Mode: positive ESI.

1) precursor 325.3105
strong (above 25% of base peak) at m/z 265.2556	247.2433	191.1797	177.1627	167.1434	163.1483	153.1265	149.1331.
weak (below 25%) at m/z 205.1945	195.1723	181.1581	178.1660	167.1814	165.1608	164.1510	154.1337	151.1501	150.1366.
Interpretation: Tentative formulas, best first: C21H41O2+ 0.64. Top candidate: [M+H]+ of C21H40O2. Assuming C21H41O2+: fragments: 247.2433 C18H31+, 181.1581 C12H21O+, 167.1434 C11H19O+, 163.1483 C12H19+, 149.1331 C11H17+. Observed at 7.1 min.

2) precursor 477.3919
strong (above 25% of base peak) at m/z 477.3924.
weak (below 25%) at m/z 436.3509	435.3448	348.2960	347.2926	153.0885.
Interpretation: Ion formula probably C28H54NaO4+. Observed at 7.1 min.
Assigned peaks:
477.3924 precursor
435.3448 C25H48NaO4+
347.2926 C21H40NaO2+
153.0885 C7H14NaO2+
Candidates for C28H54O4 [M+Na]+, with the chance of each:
9-heptanoyloxyhenicosanoic acid, CCCCCCCCCCCCC(CCCCCCCC(=O)O)OC(=O)CCCCCC 0.39
CCCCCCCCCCCCCCCCCCCC(OC(=O)CCCCCC)C(=O)O (in silico) 0.03
none of these 0.58

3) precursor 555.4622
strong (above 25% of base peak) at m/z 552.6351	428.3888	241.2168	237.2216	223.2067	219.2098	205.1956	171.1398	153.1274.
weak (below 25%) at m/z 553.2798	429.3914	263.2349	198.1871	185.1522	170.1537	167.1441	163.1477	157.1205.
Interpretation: Ion formula probably C33H63O6+. A better scan would help confirm this. Observed at 7.2 min.

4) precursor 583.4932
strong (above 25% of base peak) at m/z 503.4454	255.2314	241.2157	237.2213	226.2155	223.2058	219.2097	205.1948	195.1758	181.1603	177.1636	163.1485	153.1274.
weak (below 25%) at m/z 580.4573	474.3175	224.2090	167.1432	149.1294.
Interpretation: Ion formula probably C35H67O6+. Observed at 7.2 min.
Assigned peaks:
503.4454 C33H59O3+
255.2314 C16H31O2+
241.2157 C15H29O2+
237.2213 C16H29O+
223.2058 C15H27O+
205.1948 C15H25+
177.1636 C13H21+
167.1432 C11H19O+
163.1485 C12H19+
153.1274 C10H17O+

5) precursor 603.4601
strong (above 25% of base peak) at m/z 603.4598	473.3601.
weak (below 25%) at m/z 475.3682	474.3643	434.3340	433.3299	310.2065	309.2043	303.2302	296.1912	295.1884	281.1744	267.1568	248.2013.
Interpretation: Ion formula probably C35H64NaO6+. Observed at 7.3 min.
Assigned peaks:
603.4598 precursor
473.3601 C28H50NaO4+
309.2043 C16H30NaO4+
295.1884 C15H28NaO4+
267.1568 C13H24NaO4+

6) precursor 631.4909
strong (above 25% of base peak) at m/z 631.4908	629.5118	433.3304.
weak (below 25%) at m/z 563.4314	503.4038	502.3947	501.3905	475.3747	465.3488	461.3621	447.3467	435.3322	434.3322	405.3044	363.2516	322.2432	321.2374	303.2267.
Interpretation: Ion formula probably C37H68NaO6+. Another ion of the same compound would help confirm this. Observed at 7.3 min.

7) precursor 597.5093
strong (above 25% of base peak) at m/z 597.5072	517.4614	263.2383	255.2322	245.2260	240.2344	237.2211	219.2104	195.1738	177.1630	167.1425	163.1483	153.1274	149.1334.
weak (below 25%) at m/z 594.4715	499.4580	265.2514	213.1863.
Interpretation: Ion formula probably C36H69O6+. Observed at 7.4 min.
Assigned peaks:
597.5072 precursor
517.4614 C34H61O3+
263.2383 C18H31O+
255.2322 C16H31O2+
245.2260 C18H29+
237.2211 C16H29O+
219.2104 C16H27+
195.1738 C13H23O+
177.1630 C13H21+
167.1425 C11H19O+
163.1483 C12H19+
153.1274 C10H17O+
149.1334 C11H17+

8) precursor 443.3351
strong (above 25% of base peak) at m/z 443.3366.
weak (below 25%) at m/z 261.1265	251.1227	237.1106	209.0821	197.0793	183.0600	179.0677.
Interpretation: Likely siloxane background ion. A better scan would help confirm this. Observed at 7.5 min.

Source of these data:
Instrument: maXis
Preparation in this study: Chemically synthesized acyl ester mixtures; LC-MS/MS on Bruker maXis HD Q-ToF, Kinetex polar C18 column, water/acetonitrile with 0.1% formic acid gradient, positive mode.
Study design: Synthetic mixtures of acyl esters were made by esterification with fatty acids of different chain lengths and analysed by LC-MS/MS to create reference MS/MS spectra. These spectra support reverse metabolomics searches of public data. No biological comparison is designed.
Run type: standard
Material: synthetic acyl ester mixture with fatty acid C7:0
Method: LC-MS/MS, maXis Q-ToF, positive mode
Study: Synthetic mixtures of acyl esters
